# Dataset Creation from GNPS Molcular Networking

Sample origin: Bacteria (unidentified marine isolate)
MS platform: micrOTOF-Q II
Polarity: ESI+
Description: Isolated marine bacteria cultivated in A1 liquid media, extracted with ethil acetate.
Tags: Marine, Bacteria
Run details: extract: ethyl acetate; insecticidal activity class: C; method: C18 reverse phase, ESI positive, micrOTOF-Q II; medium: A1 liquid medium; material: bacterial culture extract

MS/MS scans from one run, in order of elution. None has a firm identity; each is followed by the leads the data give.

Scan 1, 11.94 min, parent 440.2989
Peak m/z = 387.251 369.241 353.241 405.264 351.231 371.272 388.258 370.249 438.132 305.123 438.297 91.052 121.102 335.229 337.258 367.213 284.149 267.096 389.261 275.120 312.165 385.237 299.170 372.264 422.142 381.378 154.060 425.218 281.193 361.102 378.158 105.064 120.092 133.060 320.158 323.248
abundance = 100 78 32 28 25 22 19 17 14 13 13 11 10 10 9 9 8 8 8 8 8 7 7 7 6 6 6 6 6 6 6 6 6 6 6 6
label = [C24H35O4+ loss of 2 H2O + NH3] [C24H33O3+ loss of H9NO3] - [C24H37O5+ loss of H2O + NH3] [C24H31O2+ loss of H11NO4] - - - - - - [C7H7+] [C9H13+] - [C17H37O6+ loss of C7H5N] [C20H31O6+ loss of C4H11N] [C14H22NO5+ loss of C10H20O] - - - - - - - - - - - [C13H29O6+ loss of C11H13N] - - - - - - -
Annotation: Ion formula probably C24H42NO6+. This spectrum alone may not be enough to confirm it. Estimated probability 0.59.

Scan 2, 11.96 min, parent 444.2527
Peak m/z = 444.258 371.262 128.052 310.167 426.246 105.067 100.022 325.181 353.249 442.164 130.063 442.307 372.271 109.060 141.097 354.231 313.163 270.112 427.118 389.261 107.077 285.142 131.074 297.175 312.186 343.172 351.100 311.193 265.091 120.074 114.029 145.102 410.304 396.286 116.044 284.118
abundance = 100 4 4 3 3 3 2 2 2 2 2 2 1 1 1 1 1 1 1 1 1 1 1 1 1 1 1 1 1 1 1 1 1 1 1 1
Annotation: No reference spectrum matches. Tentative formulas, best first: C21H38N3O5S+ (score 0.21, explains 68%).

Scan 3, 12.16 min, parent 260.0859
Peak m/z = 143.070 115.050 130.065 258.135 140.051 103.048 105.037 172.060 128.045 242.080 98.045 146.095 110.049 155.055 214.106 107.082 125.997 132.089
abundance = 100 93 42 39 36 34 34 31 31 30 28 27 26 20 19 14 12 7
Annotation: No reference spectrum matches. No confident formula. Precursor loses C5H8O4 to 128.045. By mass alone: 103.048 C3H7N2O2+.

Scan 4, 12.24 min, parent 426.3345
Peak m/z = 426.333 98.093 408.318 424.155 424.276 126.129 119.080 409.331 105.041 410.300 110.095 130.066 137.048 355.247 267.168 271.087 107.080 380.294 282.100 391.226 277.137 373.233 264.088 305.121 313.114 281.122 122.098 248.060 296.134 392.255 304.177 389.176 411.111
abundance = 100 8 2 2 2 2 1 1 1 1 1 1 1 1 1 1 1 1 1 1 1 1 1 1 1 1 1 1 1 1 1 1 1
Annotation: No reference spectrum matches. No confident formula. By mass alone: 126.129 C8H16N+, 119.080 C4H11N2O2+.

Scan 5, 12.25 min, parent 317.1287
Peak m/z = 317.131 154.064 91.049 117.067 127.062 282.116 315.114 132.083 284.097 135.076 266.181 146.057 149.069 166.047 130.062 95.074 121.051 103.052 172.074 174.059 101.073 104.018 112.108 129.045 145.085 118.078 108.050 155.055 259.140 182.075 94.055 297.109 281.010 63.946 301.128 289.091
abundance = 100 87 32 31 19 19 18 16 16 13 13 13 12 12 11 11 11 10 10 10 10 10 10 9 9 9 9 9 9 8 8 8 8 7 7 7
label = [C20H17N2O2+ (precursor)] [C11H8N+ loss of C9H9NO2] [C2H7N2O2+] [C4H9N2O2+] - - - - - - - - [C8H9N2O+ loss of C12H8O] - - - - [C8H7+] [C11H10NO+ loss of C9H7NO] - - - - [C8H5N2+ loss of C12H12O2] - - - - - - - - - - - -
Annotation: Ion formula probably C20H17N2O2+. Another ion of the same compound would help confirm this. Estimated probability 0.52.

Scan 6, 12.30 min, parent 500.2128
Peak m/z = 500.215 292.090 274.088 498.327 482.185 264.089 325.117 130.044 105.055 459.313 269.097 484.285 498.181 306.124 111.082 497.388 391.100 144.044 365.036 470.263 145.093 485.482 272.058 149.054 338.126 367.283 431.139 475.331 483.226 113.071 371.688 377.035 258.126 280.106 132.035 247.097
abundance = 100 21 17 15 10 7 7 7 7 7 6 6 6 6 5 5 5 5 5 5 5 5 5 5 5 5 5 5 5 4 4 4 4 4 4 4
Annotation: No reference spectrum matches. No confident formula. By mass alone: 113.071 C5H9N2O+, 111.082 C7H11O+.

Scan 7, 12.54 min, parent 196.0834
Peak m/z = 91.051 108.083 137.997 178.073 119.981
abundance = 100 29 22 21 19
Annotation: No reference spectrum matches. No confident formula. Precursor loses H2O to 178.073.

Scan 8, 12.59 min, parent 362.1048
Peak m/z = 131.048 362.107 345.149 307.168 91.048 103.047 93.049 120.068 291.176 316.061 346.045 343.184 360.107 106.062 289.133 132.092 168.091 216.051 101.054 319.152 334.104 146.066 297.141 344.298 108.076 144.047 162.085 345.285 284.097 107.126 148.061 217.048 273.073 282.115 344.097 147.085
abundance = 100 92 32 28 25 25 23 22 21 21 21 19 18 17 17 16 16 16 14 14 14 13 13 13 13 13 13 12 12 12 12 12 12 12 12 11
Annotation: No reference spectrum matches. No confident formula. Precursor loses C2H6O to 316.061.

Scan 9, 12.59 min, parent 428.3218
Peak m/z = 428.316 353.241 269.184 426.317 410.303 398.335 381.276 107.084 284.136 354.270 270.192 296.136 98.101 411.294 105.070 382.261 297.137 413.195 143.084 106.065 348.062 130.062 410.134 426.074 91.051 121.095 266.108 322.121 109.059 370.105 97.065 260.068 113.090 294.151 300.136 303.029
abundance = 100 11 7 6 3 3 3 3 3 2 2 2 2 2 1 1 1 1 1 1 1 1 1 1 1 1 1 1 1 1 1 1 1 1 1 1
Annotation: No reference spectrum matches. No confident formula. Precursor loses NH3 to 411.294. By mass alone: 121.095 C4H13N2O2+.

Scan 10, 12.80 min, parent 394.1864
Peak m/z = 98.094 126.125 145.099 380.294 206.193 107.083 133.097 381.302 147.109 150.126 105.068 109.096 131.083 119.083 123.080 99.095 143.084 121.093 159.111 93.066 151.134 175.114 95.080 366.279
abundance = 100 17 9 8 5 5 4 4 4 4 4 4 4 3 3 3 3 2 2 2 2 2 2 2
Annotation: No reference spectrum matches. No confident formula. By mass alone: 126.125 C8H16N+, 98.094 C6H12N+.

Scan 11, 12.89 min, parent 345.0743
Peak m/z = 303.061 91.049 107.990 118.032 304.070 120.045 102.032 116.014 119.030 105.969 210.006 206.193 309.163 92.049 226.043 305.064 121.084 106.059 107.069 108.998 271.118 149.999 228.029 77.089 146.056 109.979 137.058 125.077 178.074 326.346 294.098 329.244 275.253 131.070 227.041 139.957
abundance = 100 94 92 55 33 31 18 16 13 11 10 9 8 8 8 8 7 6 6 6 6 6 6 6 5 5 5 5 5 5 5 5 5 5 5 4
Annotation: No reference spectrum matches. No confident formula. Precursor loses C2H2O to 303.061. By mass alone: 121.084 C5H13O3+, 107.069 C4H11O3+.

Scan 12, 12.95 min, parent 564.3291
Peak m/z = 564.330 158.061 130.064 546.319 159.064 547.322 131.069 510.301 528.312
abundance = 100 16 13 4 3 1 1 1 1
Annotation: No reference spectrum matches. Tentative formulas, best first: C27H51NO9P+ (score 0.60, explains 100%); C34H46NO6+ (score 0.21, explains 100%); C29H46N3O8+ (score 0.11, explains 95%). If right, neutral C27H50NO9P, [M+H]+. Under C27H51NO9P+: fragments: 546.319 C27H49NO8P+, 158.061 C10H8NO+, 130.064 C9H8N+. Precursor loses H2O to 546.319.

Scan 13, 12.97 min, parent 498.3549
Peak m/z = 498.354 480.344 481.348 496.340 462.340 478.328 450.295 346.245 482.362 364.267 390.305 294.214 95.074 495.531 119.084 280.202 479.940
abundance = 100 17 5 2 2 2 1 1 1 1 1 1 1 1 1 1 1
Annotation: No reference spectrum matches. Tentative formulas, best first: C26H48N3O6+ (score 0.63, explains 85%). If right, neutral C26H47N3O6, [M+H]+. Under C26H48N3O6+: assigned ions: 480.344 C26H46N3O5+, 450.295 C24H40N3O5+. Precursor loses H2O to 480.344.

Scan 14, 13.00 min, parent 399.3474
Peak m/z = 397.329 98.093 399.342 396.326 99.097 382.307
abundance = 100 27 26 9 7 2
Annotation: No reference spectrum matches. Tentative formulas, best first: C24H47O4+ (score 0.44, explains 56%).

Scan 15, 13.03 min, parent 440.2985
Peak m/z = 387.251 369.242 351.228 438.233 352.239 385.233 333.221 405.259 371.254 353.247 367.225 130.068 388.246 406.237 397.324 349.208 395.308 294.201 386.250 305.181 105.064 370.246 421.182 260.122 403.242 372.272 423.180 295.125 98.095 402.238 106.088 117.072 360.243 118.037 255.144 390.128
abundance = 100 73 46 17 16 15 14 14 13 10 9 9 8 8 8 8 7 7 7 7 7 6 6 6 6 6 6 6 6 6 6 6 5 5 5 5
label = [C24H35O4+ loss of 2 H2O + NH3] [C24H33O3+ loss of H9NO3] [C24H31O2+ loss of H11NO4] - - - - [C24H37O5+ loss of H2O + NH3] - - - - [C23H34NO4+ loss of CH8O2] - - - - - [C20H36NO6+ loss of C4H6] - - - - - - [C20H38NO5+ loss of C4H4O] - - - - - - - - - -
Annotation: Ion formula probably C24H42NO6+. This spectrum alone may not be enough to confirm it. Estimated probability 0.56.

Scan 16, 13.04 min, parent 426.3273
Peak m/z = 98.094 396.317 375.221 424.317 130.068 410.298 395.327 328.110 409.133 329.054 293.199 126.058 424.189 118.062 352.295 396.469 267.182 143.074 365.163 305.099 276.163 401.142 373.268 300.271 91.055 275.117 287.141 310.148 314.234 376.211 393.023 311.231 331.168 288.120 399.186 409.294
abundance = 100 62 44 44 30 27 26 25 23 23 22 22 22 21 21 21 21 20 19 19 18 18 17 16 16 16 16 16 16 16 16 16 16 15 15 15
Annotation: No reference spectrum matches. No confident formula. Precursor loses CH2O to 396.317. By mass alone: 98.094 C6H12N+.
